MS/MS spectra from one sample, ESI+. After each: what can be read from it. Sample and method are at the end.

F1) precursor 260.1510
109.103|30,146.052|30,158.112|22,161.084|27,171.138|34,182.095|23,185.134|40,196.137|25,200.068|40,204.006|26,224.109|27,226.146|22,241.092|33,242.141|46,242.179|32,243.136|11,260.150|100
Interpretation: Tentative composition C12H22NO5+. A better scan would help confirm this. Elutes at 2.1 min.

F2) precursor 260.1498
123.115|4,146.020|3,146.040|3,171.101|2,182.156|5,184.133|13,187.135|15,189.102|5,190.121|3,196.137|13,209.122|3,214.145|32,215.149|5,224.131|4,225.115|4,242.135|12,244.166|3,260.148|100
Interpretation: Tentative composition C12H22NO5+. Elutes at 2.2 min.

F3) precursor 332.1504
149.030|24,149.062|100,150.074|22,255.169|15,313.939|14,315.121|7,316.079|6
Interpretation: Tentative composition C18H22NO5+. A better scan would help confirm this. Some main peaks are unassigned, so the spectrum may be mixed. Elutes at 1.8 min.

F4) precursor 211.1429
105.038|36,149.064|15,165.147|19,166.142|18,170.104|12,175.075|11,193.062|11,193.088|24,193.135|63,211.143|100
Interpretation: Composition C11H19N2O2+; not identified further. A better scan would help confirm this. Elutes at 2.1 min.

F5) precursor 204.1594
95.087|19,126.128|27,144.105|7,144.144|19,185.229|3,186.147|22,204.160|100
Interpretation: Likely formula C10H21NO3 ([M+H]+, ion C10H22NO3+). Elutes at 2.1 min.
Fragment ions: 95.087 C7H11+ | 126.128 C8H16N+ (loss of C2H6O3) | 186.147 C10H20NO2+ (loss of H2O) | 204.160 C10H22NO3+ (precursor)

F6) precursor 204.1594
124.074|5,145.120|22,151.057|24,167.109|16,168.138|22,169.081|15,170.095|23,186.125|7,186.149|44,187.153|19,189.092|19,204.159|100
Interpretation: Tentative composition C10H22NO3+. Elutes at 2.2 min.

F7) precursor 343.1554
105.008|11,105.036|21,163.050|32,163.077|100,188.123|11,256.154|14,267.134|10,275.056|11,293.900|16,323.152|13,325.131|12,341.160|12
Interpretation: Composition C20H23O5+; not identified further. A better scan would help confirm this. Some main peaks are unassigned, so the spectrum may be mixed. Elutes at 2.0 min.

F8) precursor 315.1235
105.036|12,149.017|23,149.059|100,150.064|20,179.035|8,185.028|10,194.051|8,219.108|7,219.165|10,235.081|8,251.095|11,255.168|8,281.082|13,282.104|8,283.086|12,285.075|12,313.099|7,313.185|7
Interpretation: Tentatively Diethylene glycol dibenzoate, O=C(OCCOCCOC(=O)c1ccccc1)c1ccccc1 (C18H18O5, [M+H]+). Elutes at 2.1 min.
Fragment ions: 149.059 C9H9O2+ | 179.035 C9H7O4+ | 281.082 C17H13O4+ (loss of CH6O) | 285.075 C16H13O5+ (loss of C2H6)
Structure candidates for C18H18O5 [M+H]+, most likely first: Diethylene glycol dibenzoate, O=C(OCCOCCOC(=O)c1ccccc1)c1ccccc1: 56% | other: 44%

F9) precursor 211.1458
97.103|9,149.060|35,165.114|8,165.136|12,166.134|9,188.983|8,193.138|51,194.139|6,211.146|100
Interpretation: Tentative composition C11H19N2O2+. A better scan would help confirm this. Elutes at 2.1 min.

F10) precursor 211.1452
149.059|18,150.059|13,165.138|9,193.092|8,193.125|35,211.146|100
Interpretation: Tentative composition C11H19N2O2+. A better scan would help confirm this. Elutes at 2.1 min.

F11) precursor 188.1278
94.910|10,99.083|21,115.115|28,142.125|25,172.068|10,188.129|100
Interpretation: Tentative composition C9H18NO3+. Elutes at 1.9 min.

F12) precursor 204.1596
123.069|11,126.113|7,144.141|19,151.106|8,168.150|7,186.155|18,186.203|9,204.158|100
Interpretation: Tentative composition C10H22NO3+. A better scan would help confirm this. Elutes at 2.0 min.

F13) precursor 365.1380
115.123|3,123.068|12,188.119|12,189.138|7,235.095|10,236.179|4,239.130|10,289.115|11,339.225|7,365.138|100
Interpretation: Tentative composition C20H22NaO5+. This ion alone may not settle the call. Elutes at 1.9 min.

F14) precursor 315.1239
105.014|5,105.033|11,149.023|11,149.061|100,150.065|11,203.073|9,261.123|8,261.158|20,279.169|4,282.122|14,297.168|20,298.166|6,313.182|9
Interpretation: Tentatively Diethylene glycol dibenzoate, O=C(OCCOCCOC(=O)c1ccccc1)c1ccccc1 (C18H18O5, [M+H]+). Elutes at 2.0 min.
Fragment ions: 105.033 C7H5O+ | 149.023 C8H5O3+ | 149.061 C9H9O2+
Structure candidates for C18H18O5 [M+H]+, most likely first: Diethylene glycol dibenzoate, O=C(OCCOCCOC(=O)c1ccccc1)c1ccccc1: 56% | other: 44%

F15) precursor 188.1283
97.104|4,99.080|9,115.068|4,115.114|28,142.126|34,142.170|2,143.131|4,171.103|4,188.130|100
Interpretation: Composition C9H18NO3+; not identified further. A better scan would help confirm this. Elutes at 1.9 min.

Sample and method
Species: Homo sapiens
MS platform: maXis
Run details: treatment: decomposition of donor body outdoors; clinical group: deceased; extract: 80% methanol; method: reverse phase C18, positive ESI, maXis II; material: skin swab
Study: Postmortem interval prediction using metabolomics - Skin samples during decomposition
